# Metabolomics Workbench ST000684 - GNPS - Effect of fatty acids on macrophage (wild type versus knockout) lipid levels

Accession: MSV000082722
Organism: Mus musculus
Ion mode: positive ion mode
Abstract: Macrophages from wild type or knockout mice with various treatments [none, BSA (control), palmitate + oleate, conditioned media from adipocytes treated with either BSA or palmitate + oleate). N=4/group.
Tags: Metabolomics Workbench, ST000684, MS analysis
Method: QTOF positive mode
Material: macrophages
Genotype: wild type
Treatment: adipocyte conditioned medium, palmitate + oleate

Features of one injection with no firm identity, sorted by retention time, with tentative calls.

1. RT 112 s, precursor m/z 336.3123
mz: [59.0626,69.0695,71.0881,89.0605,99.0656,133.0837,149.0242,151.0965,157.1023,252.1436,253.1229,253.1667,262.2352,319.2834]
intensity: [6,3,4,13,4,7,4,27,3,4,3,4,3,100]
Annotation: Precursor loses NH3 to 319.2834. By mass alone: 89.0605 C4H9O2+.

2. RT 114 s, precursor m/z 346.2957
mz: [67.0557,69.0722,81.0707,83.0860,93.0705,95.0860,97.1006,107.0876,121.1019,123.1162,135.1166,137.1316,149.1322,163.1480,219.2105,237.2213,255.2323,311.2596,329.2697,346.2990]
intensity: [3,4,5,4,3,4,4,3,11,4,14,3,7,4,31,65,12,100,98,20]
label: [null,null,"C6H9+",null,null,"C7H11+",null,null,"C9H13+","C9H15+","C10H15+",null,"C11H17+ (loss of C8H23NO4)","C12H19+ (loss of C7H21NO4)","C16H27+ (loss of C3H13NO4)","C16H29O+ (loss of C3H11NO3)","C16H31O2+ (loss of C3H9NO2)","C19H35O3+ (loss of H2O + NH3)","C19H37O4+ (loss of NH3)",null]
Annotation: C19H40NO4+; most likely C19H36O4 as [M+NH4]+. No structure assigned. Class: Glycerolipids.

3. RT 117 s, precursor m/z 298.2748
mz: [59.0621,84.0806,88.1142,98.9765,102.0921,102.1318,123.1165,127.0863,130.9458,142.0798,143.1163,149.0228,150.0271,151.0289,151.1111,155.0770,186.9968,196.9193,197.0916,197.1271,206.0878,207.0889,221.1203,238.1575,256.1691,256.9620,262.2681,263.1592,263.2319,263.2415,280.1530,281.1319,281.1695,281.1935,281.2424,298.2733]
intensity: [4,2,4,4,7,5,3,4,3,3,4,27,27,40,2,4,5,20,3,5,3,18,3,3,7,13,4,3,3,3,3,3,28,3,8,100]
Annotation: Ion formula probably C18H36NO2+. A better scan would help confirm this. Some main peaks are unassigned, so the spectrum may be mixed.

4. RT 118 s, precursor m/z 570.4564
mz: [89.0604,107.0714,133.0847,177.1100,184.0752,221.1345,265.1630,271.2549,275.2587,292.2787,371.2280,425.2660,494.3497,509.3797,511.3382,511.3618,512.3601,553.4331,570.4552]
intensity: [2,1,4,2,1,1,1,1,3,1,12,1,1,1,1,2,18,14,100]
label: ["C4H9O2+",null,"C6H13O3+",null,null,null,"C12H25O6+",null,"C16H35O3+",null,"C16H35O9+ (loss of C13H29N)",null,null,null,null,null,null,"C29H61O9+ (loss of NH3)","C29H64NO9+ precursor"]
Annotation: C29H64NO9+; most likely C29H60O9 as [M+NH4]+. No structure assigned.
Possible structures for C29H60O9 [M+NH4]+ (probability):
0.27 CCCCCCCCCCCC(C)OCCOCCOCCOCCOCCOCCOCCOCCO
0.14 CCCCCCCCCCCCCOCCOCCOCCOCCOCCOCCOCCOCCO
0.05 CC(C)CCCCCCCCCCOCCOCCOCCOCCOCCOCCOCCOCCO
0.54 other

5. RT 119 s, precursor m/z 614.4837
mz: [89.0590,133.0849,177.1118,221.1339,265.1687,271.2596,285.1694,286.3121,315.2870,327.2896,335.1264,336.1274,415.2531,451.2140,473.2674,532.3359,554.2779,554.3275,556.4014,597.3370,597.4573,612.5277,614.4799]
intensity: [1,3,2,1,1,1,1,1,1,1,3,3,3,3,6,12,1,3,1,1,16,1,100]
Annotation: C31H68NO10+; most likely C31H64O10 as [M+NH4]+. No structure assigned.

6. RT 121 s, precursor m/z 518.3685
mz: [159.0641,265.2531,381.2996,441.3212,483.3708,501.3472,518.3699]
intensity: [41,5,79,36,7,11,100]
label: ["C7H11O4+","C18H33O+","C23H41O4+ (loss of C4H11NO4)","C25H45O6+ (loss of C2H7NO2)",null,null,"C27H52NO8+ precursor"]
Annotation: Tentatively 2,3-diacetyloxypropyl 12-acetyloxyoctadecanoate, CCCCCCC(CCCCCCCCCCC(=O)OCC(COC(C)=O)OC(C)=O)OC(C)=O or a related isomer (C27H48O8, [M+NH4]+).
Possible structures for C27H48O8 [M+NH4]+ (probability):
0.39 2,3-diacetyloxypropyl 12-acetyloxyoctadecanoate, CCCCCCC(CCCCCCCCCCC(=O)OCC(COC(C)=O)OC(C)=O)OC(C)=O
0.07 1,3-diacetyloxypropan-2-yl 12-acetyloxyoctadecanoate, CCCCCCC(CCCCCCCCCCC(=O)OC(COC(C)=O)COC(C)=O)OC(C)=O
0.04 2,3-diacetyloxypropyl 10-acetyloxyoctadecanoate, CCCCCCCCC(CCCCCCCCC(=O)OCC(COC(C)=O)OC(C)=O)OC(C)=O
0.50 other

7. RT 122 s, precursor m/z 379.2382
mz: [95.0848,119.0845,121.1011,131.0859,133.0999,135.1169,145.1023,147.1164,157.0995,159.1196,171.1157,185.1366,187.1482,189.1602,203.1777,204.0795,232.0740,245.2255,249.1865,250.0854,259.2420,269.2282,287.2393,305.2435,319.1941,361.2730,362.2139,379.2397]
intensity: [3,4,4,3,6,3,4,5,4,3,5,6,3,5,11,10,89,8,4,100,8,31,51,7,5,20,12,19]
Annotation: The ion is C24H31N2O2+. A better scan would help confirm this.

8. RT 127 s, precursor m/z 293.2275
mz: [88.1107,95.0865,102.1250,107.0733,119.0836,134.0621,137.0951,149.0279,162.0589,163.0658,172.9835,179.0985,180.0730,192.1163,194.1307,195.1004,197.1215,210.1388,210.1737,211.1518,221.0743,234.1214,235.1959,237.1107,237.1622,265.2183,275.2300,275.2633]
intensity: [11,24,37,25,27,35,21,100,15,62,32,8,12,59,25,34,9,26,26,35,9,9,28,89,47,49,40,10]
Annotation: Ion formula probably C22H29+. This ion alone may not settle the call.

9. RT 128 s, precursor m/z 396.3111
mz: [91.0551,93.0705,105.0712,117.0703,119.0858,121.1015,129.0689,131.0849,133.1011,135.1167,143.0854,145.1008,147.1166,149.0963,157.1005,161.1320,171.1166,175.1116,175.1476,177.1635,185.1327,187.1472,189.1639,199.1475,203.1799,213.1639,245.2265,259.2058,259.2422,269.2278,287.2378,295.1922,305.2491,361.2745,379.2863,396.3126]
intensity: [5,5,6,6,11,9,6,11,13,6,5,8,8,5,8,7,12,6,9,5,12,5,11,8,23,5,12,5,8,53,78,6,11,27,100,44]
label: ["C7H7+","C7H9+",null,"C9H9+","C9H11+","C9H13+","C10H9+","C10H11+","C10H13+","C10H15+","C11H11+","C11H13+","C11H15+","C10H13O+","C12H13+","C12H17+","C13H15+","C12H15O+","C13H19+","C13H21+","C14H17+","C14H19+","C14H21+","C15H19+ (loss of C8H23NO4)","C15H23+ (loss of C8H19NO4)","C16H21+ (loss of C7H21NO4)","C18H29+ (loss of C5H13NO4)",null,"C19H31+ (loss of C4H11NO4)","C20H29+ (loss of C3H13NO4)","C20H31O+ (loss of C3H11NO3)",null,"C20H33O2+ (loss of C3H9NO2)","C23H37O3+ (loss of H2O + NH3)","C23H39O4+ (loss of NH3)","C23H42NO4+ precursor"]
Annotation: Tentatively the lipid MG 20:4 (C23H38O4, [M+NH4]+).

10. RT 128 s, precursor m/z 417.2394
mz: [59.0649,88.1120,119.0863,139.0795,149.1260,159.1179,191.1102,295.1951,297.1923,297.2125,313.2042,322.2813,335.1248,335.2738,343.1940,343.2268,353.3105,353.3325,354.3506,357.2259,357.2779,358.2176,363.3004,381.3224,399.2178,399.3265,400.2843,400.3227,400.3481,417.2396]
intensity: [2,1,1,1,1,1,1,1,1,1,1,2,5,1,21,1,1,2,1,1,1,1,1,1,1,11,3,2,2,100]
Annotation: Ion formula probably C23H38KO4+. This ion alone may not settle the call.

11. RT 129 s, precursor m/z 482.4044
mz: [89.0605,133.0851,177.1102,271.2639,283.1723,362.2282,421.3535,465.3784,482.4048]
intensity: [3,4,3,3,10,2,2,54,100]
label: [null,null,null,null,null,null,null,"C25H53O7+ (loss of NH3)","C25H56NO7+ precursor"]
Annotation: Ion formula probably C25H56NO7+. The call may need more than this one scan.
Possible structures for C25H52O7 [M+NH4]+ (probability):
0.09 CCCCCCCCCCCCCOCCOCCOCCOCCOCCOCCO
0.03 CCCCCCCCCCCC(C)OCCOCCOCCOCCOCCOCCO (in silico)
0.88 other

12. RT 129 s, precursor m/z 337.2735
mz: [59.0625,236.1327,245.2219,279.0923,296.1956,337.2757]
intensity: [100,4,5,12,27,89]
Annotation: Ion formula probably C21H37O3+.

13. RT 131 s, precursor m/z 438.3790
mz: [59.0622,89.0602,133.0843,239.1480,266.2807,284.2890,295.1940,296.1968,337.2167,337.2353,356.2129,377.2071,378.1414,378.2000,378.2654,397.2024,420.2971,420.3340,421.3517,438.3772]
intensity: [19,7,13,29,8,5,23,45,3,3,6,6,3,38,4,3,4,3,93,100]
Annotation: C23H52NO6+; most likely C23H48O6 as [M+NH4]+. No structure assigned.

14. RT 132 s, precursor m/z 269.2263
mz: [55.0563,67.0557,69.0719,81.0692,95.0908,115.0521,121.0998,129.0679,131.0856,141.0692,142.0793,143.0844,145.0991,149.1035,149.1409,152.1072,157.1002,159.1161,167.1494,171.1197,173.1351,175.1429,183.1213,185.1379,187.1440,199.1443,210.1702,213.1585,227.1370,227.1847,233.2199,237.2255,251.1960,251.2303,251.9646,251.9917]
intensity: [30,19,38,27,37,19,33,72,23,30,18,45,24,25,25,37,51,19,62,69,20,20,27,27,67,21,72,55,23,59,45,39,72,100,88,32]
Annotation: By mass alone: 159.1161 C12H15+, 141.0692 C11H9+, 131.0856 C10H11+, 81.0692 C6H9+.

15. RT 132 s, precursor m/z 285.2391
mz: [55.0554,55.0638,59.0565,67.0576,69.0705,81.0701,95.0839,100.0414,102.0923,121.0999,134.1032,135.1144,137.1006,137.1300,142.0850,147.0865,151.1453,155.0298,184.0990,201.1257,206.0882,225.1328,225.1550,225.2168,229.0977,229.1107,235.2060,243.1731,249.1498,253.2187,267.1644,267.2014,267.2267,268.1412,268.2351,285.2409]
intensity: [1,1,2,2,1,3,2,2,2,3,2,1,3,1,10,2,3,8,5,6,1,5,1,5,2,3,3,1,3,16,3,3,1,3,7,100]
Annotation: Precursor loses C2H4O2 to 225.2168. By mass alone: 81.0701 C6H9+, 69.0705 C5H9+.

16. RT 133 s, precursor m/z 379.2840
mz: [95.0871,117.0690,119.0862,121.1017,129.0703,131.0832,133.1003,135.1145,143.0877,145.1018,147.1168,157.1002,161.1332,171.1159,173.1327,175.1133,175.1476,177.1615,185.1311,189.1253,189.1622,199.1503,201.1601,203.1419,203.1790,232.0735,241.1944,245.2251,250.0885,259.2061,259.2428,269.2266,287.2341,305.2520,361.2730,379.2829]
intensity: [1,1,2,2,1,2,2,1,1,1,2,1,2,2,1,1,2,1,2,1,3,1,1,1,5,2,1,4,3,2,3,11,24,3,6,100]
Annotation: The ion is C23H39O4+.
